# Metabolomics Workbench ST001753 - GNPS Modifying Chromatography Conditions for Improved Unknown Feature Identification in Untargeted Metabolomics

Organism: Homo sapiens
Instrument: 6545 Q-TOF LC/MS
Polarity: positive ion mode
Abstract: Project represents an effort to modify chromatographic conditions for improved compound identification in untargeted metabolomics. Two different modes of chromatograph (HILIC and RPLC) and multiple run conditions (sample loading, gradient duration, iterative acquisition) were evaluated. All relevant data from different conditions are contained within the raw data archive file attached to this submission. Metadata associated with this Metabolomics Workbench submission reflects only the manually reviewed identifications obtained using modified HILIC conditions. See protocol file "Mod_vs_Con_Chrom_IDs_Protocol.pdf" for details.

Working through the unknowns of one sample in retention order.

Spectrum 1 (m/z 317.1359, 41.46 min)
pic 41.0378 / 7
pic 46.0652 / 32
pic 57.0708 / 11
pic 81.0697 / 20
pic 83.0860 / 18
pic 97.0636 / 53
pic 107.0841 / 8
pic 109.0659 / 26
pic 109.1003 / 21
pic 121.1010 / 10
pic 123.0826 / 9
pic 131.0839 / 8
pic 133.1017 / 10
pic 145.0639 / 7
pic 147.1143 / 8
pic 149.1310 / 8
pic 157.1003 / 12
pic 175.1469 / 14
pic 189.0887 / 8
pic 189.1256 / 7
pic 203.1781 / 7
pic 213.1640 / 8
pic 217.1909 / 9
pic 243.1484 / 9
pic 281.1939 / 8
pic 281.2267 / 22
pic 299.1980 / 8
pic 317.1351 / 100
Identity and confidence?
Best ion formula, uncertain: C16H22NaO5+.

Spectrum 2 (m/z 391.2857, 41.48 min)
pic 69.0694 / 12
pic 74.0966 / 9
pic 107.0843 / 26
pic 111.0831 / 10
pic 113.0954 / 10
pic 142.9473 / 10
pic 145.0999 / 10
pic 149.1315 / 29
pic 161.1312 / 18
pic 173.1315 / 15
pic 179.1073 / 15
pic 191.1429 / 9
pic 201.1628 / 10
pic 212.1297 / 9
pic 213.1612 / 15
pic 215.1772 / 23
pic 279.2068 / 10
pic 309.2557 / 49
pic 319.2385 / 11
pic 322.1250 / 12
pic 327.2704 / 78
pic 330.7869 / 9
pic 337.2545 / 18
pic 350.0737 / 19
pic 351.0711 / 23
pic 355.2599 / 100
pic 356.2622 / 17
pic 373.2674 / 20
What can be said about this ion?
Best ion formula, uncertain: C24H39O4+.

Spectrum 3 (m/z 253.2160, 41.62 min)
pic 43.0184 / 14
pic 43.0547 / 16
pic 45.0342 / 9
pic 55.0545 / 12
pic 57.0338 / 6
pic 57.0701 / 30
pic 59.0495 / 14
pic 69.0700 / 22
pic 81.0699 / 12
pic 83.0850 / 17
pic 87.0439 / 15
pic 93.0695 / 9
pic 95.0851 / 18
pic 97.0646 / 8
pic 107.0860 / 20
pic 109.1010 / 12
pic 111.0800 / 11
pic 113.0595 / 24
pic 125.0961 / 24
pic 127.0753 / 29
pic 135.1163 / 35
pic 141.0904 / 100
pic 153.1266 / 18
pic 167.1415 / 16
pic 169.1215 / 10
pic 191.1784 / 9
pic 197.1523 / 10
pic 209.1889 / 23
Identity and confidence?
Ion C16H29O2+, likely [M+H]+ of C16H28O2; structure open.
Peak assignments: m/z 209.1889 C14H25O+ loss of C2H4O; m/z 197.1523 C12H21O2+ loss of C4H8; m/z 191.1784 C14H23+ loss of C2H6O2; m/z 169.1215 C10H17O2+ loss of C6H12; m/z 153.1266 C10H17O+; m/z 141.0904 C8H13O2+; m/z 135.1163 C10H15+; m/z 127.0753 C7H11O2+; m/z 125.0961 C8H13O+; m/z 113.0595 C6H9O2+; m/z 111.0800 C7H11O+; m/z 109.1010 C8H13+; m/z 107.0860 C8H11+; m/z 97.0646 C6H9O+; m/z 95.0851 C7H11+; m/z 93.0695 C7H9+; m/z 87.0439 C4H7O2+; m/z 83.0850 C6H11+; m/z 81.0699 C6H9+; m/z 69.0700 C5H9+; m/z 59.0495 C3H7O+; m/z 57.0701 C4H9+; m/z 57.0338 C3H5O+; m/z 55.0545 C4H7+; m/z 45.0342 C2H5O+; m/z 43.0547 C3H7+; m/z 43.0184 C2H3O+

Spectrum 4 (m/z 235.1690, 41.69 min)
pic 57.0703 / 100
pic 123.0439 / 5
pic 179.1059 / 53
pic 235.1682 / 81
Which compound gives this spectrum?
[M+H]+ of C15H22O2, probably 3,5-Ditert-butyl-4-hydroxybenzaldehyde, CC(C)(C)c1cc(C=O)cc(C(C)(C)C)c1O.
Peak assignments: m/z 235.1682 C15H23O2+ precursor; m/z 179.1059 C11H15O2+ from *c1cc(C=O)cc(C(C)(C)C)c1O; m/z 123.0439 C7H7O2+; m/z 57.0703 C4H9+ from *C(C)(C)C
Structure candidates for C15H22O2 [M+H]+, most likely first: 0.88 3,5-Ditert-butyl-4-hydroxybenzaldehyde, CC(C)(C)c1cc(C=O)cc(C(C)(C)C)c1O; 0.06 3,5-Di-tert-butylsalicylaldehyde, CC(C)(C)c1cc(C=O)c(O)c(C(C)(C)C)c1; 0.06 something else

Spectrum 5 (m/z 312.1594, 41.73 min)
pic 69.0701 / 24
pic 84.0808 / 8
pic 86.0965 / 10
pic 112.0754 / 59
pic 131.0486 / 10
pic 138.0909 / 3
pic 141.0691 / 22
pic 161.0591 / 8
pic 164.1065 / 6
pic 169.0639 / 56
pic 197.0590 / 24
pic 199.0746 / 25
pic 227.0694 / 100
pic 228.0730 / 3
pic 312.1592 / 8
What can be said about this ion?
Tentatively Piperettine, O=C(C=CC=CC=Cc1ccc2c(c1)OCO2)N1CCCCC1 or a related isomer (C19H21NO3, [M+H]+).
Peak assignments: m/z 312.1592 C19H22NO3+ precursor; m/z 227.0694 C14H11O3+ loss of C5H11N; m/z 199.0746 C13H11O2+; m/z 197.0590 C13H9O2+; m/z 169.0639 C12H9O+; m/z 164.1065 C10H14NO+; m/z 161.0591 C10H9O2+; m/z 141.0691 C11H9+; m/z 131.0486 C9H7O+; m/z 112.0754 C6H10NO+; m/z 86.0965 C5H12N+; m/z 84.0808 C5H10N+; m/z 69.0701 C5H9+
Structure candidates for C19H21NO3 [M+H]+, most likely first: 0.42 Piperettine, O=C(C=CC=CC=Cc1ccc2c(c1)OCO2)N1CCCCC1; 0.58 something else

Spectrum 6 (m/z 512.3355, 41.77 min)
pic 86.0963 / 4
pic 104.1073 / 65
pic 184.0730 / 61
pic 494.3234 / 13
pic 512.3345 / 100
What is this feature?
A weak lead: LPC 16:0;O, C24H50NO8P, [M+H]+.
Peak assignments: m/z 512.3345 C24H51NO8P+ precursor; m/z 494.3234 C24H49NO7P+ loss of H2O; m/z 184.0730 C5H15NO4P+; m/z 104.1073 C5H14NO+; m/z 86.0963 C5H12N+

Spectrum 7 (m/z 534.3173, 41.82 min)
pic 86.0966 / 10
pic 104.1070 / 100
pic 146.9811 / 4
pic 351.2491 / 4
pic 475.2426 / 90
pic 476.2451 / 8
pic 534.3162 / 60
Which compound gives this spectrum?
A weak lead: LPC 16:0;O, C24H50NO8P, [M+Na]+.
Peak assignments: m/z 534.3162 C24H50NNaO8P+ precursor; m/z 475.2426 C21H41NaO8P+ loss of C3H9N; m/z 351.2491 C19H36NaO4+; m/z 104.1070 C5H14NO+; m/z 86.0966 C5H12N+

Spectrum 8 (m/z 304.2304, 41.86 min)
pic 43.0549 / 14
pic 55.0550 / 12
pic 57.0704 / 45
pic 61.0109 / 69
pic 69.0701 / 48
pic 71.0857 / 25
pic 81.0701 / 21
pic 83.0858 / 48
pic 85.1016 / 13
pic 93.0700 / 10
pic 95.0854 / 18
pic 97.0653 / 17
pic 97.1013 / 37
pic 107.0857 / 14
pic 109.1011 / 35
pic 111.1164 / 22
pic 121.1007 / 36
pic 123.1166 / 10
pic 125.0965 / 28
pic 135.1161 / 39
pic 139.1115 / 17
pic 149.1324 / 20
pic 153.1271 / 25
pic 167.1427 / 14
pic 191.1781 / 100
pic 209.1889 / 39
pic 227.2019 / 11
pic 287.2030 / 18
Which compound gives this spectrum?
Neutral losses: NH3 to 287.2030. Fragments with one fitting formula: 111.1164 C8H15+, 97.1013 C7H13+, 97.0653 C6H9O+, 95.0854 C7H11+, 93.0700 C7H9+, 85.1016 C6H13+, 83.0858 C6H11+, 81.0701 C6H9+, 71.0857 C5H11+, 69.0701 C5H9+, 57.0704 C4H9+, 43.0549 C3H7+.

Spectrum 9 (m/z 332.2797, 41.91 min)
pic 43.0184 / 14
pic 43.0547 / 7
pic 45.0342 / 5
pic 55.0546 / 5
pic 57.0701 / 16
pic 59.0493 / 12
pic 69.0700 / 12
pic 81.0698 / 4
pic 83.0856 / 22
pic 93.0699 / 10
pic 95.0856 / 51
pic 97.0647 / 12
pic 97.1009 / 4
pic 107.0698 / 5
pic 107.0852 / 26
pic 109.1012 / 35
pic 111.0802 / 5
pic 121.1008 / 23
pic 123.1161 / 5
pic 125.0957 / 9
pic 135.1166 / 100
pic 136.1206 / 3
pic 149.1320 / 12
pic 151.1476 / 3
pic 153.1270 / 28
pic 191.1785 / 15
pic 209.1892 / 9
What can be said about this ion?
Ion C18H38NO4+, likely [M+NH4]+ of C18H34O4; structure open.
Peak assignments: m/z 153.1270 C10H17O+; m/z 149.1320 C11H17+; m/z 135.1166 C10H15+; m/z 125.0957 C8H13O+; m/z 123.1161 C9H15+; m/z 121.1008 C9H13+; m/z 111.0802 C7H11O+; m/z 109.1012 C8H13+; m/z 107.0852 C8H11+; m/z 107.0698 C4H11O3+; m/z 97.0647 C6H9O+; m/z 95.0856 C7H11+; m/z 93.0699 C7H9+; m/z 83.0856 C6H11+; m/z 69.0700 C5H9+; m/z 59.0493 C3H7O+; m/z 57.0701 C4H9+; m/z 55.0546 C4H7+; m/z 45.0342 C2H5O+; m/z 43.0547 C3H7+; m/z 43.0184 C2H3O+
Structure candidates for C18H34O4 [M+NH4]+, most likely first: 0.29 CC(C)CC(C)(C#CC(C)(CC(C)C)OCCO)OCCO; 0.71 something else

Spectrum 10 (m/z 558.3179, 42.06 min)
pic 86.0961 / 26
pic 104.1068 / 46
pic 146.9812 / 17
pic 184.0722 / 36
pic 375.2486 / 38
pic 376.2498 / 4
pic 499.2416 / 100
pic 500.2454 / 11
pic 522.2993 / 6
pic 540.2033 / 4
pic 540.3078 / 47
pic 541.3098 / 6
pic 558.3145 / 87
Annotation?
Candidate ion formulas, none certain: C30H44N3O7+, score 0.65. The first would be C30H43N3O7 as [M+H]+. Assuming C30H44N3O7+: peaks explained: 540.3078 C30H42N3O6+, 499.2416 C27H35N2O7+, 375.2486 C18H35N2O6+, 184.0722 C7H10N3O3+, 104.1068 C5H14NO+, 86.0961 C5H12N+. Neutral losses: H2O to 540.3078, C3H9N to 499.2416.

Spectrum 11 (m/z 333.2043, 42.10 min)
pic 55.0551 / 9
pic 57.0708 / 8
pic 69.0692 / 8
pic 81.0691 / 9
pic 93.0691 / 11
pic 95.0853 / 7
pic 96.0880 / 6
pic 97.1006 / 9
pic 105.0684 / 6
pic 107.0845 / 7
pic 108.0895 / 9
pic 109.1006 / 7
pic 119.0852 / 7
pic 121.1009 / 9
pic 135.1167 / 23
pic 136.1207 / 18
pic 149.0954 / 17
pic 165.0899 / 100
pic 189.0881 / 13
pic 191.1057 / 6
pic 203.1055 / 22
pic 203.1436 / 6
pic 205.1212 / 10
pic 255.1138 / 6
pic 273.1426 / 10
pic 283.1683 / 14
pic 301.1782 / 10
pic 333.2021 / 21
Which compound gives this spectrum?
Ion C20H29O4+, likely [M+H]+ of C20H28O4; structure open.
Peak assignments: m/z 333.2021 C20H29O4+ precursor; m/z 301.1782 C19H25O3+ loss of CH4O; m/z 283.1683 C19H23O2+ loss of CH6O2; m/z 205.1212 C13H17O2+; m/z 203.1436 C14H19O+; m/z 203.1055 C13H15O2+; m/z 191.1057 C12H15O2+; m/z 165.0899 C10H13O2+; m/z 149.0954 C10H13O+; m/z 135.1167 C10H15+; m/z 121.1009 C9H13+; m/z 119.0852 C9H11+; m/z 109.1006 C8H13+; m/z 107.0845 C8H11+; m/z 97.1006 C7H13+; m/z 95.0853 C7H11+; m/z 93.0691 C7H9+; m/z 81.0691 C6H9+; m/z 69.0692 C5H9+; m/z 55.0551 C4H7+

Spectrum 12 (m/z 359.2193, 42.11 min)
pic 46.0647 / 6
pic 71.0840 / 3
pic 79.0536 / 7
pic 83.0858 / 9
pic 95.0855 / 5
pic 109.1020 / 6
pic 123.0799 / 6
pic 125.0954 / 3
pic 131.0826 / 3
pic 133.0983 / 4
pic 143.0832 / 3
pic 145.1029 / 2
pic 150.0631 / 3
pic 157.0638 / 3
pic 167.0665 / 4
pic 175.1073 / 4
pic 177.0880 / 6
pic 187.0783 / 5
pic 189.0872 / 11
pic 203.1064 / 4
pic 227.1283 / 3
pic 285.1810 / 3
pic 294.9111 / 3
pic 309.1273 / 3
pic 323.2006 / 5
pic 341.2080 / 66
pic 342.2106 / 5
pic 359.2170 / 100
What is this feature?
Ion C20H32NaO4+, likely [M+Na]+ of C20H32O4; structure open.
Peak assignments: m/z 359.2170 C20H32NaO4+ precursor; m/z 341.2080 C20H30NaO3+ loss of H2O; m/z 285.1810 C17H26NaO2+ loss of C3H6O2; m/z 227.1283 C12H19O4+; m/z 203.1064 C13H15O2+; m/z 177.0880 C9H14NaO2+; m/z 167.0665 C7H12NaO3+; m/z 157.0638 C11H9O+; m/z 125.0954 C8H13O+; m/z 123.0799 C8H11O+; m/z 95.0855 C7H11+; m/z 83.0858 C6H11+; m/z 79.0536 C6H7+
Structure candidates for C20H32O4 [M+Na]+, most likely first: 0.16 CC(C)=CCCC(=CCCC(C)=CCCC(=CCO)CO)C(=O)O; 0.84 something else

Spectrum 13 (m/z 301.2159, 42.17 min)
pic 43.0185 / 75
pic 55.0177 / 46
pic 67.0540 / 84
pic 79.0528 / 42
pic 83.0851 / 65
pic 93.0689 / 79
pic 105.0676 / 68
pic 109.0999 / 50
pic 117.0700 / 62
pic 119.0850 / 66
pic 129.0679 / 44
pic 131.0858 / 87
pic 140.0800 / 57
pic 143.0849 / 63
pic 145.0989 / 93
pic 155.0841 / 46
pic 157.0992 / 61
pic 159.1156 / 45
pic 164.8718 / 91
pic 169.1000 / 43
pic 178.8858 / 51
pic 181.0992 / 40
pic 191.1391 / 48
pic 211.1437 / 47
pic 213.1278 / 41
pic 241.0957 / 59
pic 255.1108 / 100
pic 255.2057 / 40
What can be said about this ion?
Composition C20H29O2+; not identified further.

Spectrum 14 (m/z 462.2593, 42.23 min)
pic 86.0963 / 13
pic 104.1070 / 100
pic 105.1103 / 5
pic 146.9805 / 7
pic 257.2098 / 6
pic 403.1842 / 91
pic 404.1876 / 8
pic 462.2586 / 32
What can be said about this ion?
Likely the lipid LPC 12:0 (C20H42NO7P, [M+Na]+).
Peak assignments: m/z 462.2586 C20H42NNaO7P+ precursor; m/z 403.1842 C17H33NaO7P+ loss of C3H9N; m/z 257.2098 C15H29O3+; m/z 146.9805 C2H5NaO4P+; m/z 104.1070 C5H14NO+; m/z 86.0963 C5H12N+

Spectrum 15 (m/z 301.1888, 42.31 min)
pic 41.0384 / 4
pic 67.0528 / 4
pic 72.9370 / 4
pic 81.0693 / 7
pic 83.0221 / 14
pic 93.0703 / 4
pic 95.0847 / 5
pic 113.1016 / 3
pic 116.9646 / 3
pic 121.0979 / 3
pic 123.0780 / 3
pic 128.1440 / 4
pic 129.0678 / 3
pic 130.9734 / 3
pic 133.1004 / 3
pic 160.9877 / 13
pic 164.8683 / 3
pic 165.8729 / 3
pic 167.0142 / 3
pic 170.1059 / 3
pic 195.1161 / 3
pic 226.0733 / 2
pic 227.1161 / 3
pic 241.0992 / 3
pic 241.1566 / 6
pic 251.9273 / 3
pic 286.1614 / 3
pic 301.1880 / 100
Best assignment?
Fragments with one fitting formula: 133.1004 C10H13+, 95.0847 C7H11+, 93.0703 C7H9+, 81.0693 C6H9+, 41.0384 C3H5+.
